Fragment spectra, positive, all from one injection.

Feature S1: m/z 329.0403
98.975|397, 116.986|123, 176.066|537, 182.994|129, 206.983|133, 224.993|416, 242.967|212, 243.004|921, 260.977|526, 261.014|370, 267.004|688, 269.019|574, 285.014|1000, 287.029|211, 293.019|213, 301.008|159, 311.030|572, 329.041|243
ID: Losses from the precursor: H2O to 311.030, 2 H2O to 293.019, C2H2O to 287.029, C2H4O2 to 269.019. Formula candidates: C12H15ClNaO7+ (70% of fragment height). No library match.

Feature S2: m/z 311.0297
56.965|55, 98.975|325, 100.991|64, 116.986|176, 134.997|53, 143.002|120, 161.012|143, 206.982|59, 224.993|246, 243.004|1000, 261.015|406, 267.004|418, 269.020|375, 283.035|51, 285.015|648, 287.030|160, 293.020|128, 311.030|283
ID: Losses from the precursor: H2O to 293.020, C2H2O to 269.020. No confident formula. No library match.

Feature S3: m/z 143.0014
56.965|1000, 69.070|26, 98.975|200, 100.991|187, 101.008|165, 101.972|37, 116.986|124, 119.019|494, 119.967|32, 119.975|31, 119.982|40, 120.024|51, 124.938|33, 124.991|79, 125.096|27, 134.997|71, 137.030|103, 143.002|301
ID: Reads as magnesium adduct ion (MgC4H7O2S+). Estimated probability 0.65.

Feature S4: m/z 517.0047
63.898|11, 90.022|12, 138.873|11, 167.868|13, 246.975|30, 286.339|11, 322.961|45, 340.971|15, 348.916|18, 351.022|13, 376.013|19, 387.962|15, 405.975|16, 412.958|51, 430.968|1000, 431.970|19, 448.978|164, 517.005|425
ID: Reads as inorganic or metal-containing ion. Estimated probability 0.65.

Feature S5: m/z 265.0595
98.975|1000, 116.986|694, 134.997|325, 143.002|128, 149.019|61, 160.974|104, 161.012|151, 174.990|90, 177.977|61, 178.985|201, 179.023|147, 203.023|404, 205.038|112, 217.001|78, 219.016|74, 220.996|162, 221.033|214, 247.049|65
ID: Reads as calcium adduct ion (CaC9H16NO4Na+). Estimated probability 0.69.

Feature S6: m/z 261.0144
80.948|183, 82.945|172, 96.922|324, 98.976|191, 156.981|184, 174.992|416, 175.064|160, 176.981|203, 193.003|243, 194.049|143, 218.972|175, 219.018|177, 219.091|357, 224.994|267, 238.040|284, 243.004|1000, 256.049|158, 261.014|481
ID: Losses from the precursor: H2O to 243.004, 2 H2O to 224.994. No confident formula. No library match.

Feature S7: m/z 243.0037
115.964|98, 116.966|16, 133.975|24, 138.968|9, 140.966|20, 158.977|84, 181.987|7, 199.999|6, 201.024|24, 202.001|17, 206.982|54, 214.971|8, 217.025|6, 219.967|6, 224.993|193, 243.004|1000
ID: Reads as inorganic or metal-containing ion. Estimated probability 0.65.

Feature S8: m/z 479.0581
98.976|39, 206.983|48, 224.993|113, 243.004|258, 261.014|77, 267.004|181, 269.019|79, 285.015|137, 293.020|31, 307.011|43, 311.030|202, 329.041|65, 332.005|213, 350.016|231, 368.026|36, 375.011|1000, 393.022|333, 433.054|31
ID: Losses from the precursor: C5H7NO3 to 350.016. Formula candidates: C20H19N2O8S2+ (94% of fragment height). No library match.
